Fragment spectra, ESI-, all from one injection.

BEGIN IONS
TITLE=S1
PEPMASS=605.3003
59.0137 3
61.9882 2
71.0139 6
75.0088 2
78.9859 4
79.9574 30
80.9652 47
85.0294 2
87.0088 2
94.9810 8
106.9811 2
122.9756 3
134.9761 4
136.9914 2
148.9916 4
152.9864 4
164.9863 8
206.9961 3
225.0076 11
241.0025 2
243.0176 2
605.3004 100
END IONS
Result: Small ions: 71.0139 C3H3O2-, 59.0137 C2H3O2-. Energy setting: 27.5.

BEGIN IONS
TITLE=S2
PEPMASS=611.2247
119.0503 13 C8H7O-
163.0400 9 C9H7O3-
226.1110 15 C14H14N2O-•
241.1347 100 C15H17N2O-
242.1383 7
285.1245 81 C16H17N2O3-
286.1278 5
299.1401 11 C17H19N2O3-
327.1348 15
447.1772 9
449.1724 5 C25H25N2O6-
END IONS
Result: Best ion formula, uncertain: C31H35N2O11-. Energy setting: 27.5.

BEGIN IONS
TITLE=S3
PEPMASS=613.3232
59.0139 7 C2H3O2-
71.0137 4 C3H3O2-
171.1029 49 C9H15O3-
183.1029 56 C10H15O3-
183.1381 7
211.1341 100 C12H19O3-
212.1374 4
223.1340 32 C13H19O3-
253.0930 9 C9H17O8-
447.2238 5 C21H35O10-
END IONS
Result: Best ion formula, uncertain: C31H49O12-. Energy setting: 27.5.

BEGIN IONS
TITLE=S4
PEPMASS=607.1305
93.0345 23 C6H5O-
118.9986 6 C3H3O5-
119.0502 9 C8H7O-
131.0505 9 C9H7O-
133.0657 8 C9H9O-
145.0294 5 C9H5O2-
147.0451 13 C9H7O2-
159.0455 9 C10H7O2-
177.0558 100 C10H9O3-
178.0578 6
265.0351 6
END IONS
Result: Best ion formula, uncertain: C27H27O16-. Energy setting: 27.5.

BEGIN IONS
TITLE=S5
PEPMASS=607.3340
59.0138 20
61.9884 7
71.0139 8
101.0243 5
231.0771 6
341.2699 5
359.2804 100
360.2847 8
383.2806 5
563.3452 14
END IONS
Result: Mass differences fit CO2 to 563.3452. Small ions: 101.0243 C4H5O3-, 71.0139 C3H3O2-, 59.0138 C2H3O2-. Energy setting: 27.5.

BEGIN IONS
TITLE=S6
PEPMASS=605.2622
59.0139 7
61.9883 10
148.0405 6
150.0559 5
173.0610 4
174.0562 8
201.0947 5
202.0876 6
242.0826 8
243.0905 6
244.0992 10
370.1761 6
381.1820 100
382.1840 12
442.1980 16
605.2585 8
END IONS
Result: Small ions: 148.0405 C8H6NO2-, 59.0139 C2H3O2-. Energy setting: 27.5.

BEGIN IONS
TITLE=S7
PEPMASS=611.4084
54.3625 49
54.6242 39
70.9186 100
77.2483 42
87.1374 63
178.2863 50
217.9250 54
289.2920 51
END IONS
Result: Best ion formula, uncertain: C34H60O7P-. Some main peaks are unassigned, so the spectrum may be mixed. Energy setting: 27.5.

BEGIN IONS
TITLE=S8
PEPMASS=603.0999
93.0347 22 C6H5O-
118.9985 4 C3H3O5-
119.0503 10 C8H7O-
131.0505 8 C9H7O-
133.0660 7 C9H9O-
145.0295 7 C9H5O2-
147.0454 16 C9H7O2-
149.0608 7 C9H9O2-
159.0453 7 C10H7O2-
177.0558 100 C10H9O3-
178.0589 4
265.0351 9
END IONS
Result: Best ion formula, uncertain: C27H23O16-. Energy setting: 27.5.

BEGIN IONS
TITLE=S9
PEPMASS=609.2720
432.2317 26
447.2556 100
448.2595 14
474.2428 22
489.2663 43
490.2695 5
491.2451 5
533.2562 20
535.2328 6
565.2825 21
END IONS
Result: Best ion formula, uncertain: C35H37N4O6-. Energy setting: 27.5.

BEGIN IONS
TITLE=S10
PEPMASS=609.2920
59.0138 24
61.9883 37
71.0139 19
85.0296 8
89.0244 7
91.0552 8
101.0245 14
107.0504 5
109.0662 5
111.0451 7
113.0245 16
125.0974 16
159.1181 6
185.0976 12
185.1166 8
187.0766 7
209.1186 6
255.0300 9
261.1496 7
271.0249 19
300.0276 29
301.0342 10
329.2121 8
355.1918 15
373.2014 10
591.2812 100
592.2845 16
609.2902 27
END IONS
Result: Small ions: 159.1181 C12H15-, 125.0974 C8H13O-, 113.0245 C5H5O3-, 111.0451 C6H7O2-, 109.0662 C7H9O-, 107.0504 C7H7O-, 101.0245 C4H5O3-, 91.0552 C7H7-, 89.0244 C3H5O3-, 85.0296 C4H5O2-, 71.0139 C3H3O2-, 59.0138 C2H3O2-. Energy setting: 27.5.

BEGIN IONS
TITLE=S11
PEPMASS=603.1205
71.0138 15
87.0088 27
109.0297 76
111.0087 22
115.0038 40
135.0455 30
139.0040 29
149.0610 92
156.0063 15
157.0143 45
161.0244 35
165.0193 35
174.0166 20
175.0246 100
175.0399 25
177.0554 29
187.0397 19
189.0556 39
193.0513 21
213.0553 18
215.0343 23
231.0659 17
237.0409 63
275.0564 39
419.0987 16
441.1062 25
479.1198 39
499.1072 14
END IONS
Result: Small ions: 115.0038 C4H3O4-, 111.0087 C5H3O3-, 109.0297 C6H5O2-, 87.0088 C3H3O3-, 71.0138 C3H3O2-. Energy setting: 27.5.

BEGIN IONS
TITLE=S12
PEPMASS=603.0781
59.0138 18 C2H3O2-
72.9931 9 C2HO3-
75.0088 52 C2H3O3-
93.0347 28 C6H5O-
118.9987 13 C3H3O5-
147.0451 7 C9H7O2-
161.0248 14 C9H5O3-
185.0244 47
225.0553 21
227.0350 7 C13H7O4-
253.0506 55 C15H9O4-
255.0291 9
263.0350 16
264.0417 10
277.0509 11 C17H9O4-
284.0330 15 C15H8O6-•
285.0415 18 C15H9O6-
317.0464 14
319.0606 22
345.0401 25
363.0524 14 C20H11O7-
397.0721 26 C24H13O6-
411.0886 8 C25H15O6-
413.1033 7
439.0824 100 C26H15O7-
440.0861 14
457.0934 31 C26H17O8-
545.0944 23
END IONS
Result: Best ion formula, uncertain: C30H19O14-. Energy setting: 27.5.

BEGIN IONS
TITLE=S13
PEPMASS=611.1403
109.0296 3 C6H5O2-
119.0501 4 C8H7O-
151.0036 4
163.0041 3
255.0303 5
269.0451 5
271.0247 10
285.0406 9 C15H9O6-
297.0404 4 C16H9O6-
299.0207 4
300.0273 11
301.0336 15
302.0355 5
311.0550 3
313.0355 4 C16H9O7-
314.0435 4 C16H10O7-•
327.0524 3 C17H11O7-
375.0865 3
391.0820 12
419.0782 3 C23H15O8-
420.0844 14
421.0925 14
447.0941 12 C21H19O11-
457.1150 4 C23H21O10-
464.0759 8 C24H16O10-•
465.0835 11 C24H17O10-
567.1517 9 C29H27O12- loss of CO2
611.1407 100 precursor
END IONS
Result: Best ion formula, uncertain: C30H27O14-. Energy setting: 27.5.

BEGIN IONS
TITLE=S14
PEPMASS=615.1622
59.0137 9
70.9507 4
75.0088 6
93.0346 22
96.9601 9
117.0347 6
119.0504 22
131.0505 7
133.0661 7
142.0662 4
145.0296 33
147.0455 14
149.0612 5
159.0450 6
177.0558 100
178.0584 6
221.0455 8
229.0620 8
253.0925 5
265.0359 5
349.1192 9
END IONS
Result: Small ions: 133.0661 C9H9O-, 117.0347 C8H5O-, 93.0346 C6H5O-, 75.0088 C2H3O3-, 59.0137 C2H3O2-. Energy setting: 27.5.

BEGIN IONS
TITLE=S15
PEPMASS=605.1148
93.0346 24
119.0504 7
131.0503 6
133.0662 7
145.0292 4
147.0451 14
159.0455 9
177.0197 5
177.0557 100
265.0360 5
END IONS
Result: Small ions: 131.0503 C9H7O-, 119.0504 C8H7O-, 93.0346 C6H5O-. Energy setting: 27.5.

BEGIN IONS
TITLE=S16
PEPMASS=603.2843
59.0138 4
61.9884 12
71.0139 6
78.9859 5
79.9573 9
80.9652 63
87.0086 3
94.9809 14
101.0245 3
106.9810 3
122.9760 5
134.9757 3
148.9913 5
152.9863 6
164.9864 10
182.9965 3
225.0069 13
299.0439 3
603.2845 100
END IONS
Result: Small ions: 71.0139 C3H3O2-, 59.0138 C2H3O2-. Energy setting: 27.5.

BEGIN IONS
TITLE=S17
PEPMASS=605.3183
59.0138 76 C2H3O2-
61.9883 32
69.9709 7
69.9749 8
71.0140 21 C3H3O2-
73.0295 13 C3H5O2-
75.0088 9 C2H3O3-
85.0295 10 C4H5O2-
89.0244 10 C3H5O3-
96.9598 8
101.0246 12 C4H5O3-
113.0245 7 C5H5O3-
136.0769 7
171.1019 7
174.0557 8
179.0827 6
201.0934 7 C13H13O2-
357.2657 47 C20H37O5-
358.2674 7
370.1742 10
381.1822 53
382.1805 17
383.2440 100 C21H35O6-
384.2473 9
442.1979 11
443.3007 9
561.3302 39 C28H49O11- loss of CO2
562.3303 6
END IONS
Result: Best ion formula, uncertain: C29H49O13-. Energy setting: 27.5.

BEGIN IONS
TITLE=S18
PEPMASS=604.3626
59.0138 17 C2H3O2-
78.9591 9 O3P-
305.2487 100 C20H33O2-
306.2523 7
530.3255 27 C27H49NO7P- loss of C3H6O2
END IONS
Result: Likely formula C28H52NO7P ([M+CH3COO]-, ion C30H55NO9P-). Energy setting: 27.5.

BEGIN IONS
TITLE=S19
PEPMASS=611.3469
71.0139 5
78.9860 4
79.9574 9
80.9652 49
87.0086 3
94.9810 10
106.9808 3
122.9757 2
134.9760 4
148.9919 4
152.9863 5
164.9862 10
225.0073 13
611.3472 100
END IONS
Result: Small ions: 87.0086 C3H3O3-, 71.0139 C3H3O2-. Energy setting: 27.5.

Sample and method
Species named by the depositors: Nephrolepis auriculata
Acquired on: Q Exactive
Title: Reference metabolome of Nephrolepis auriculata, several tissues, redundant spectra removed
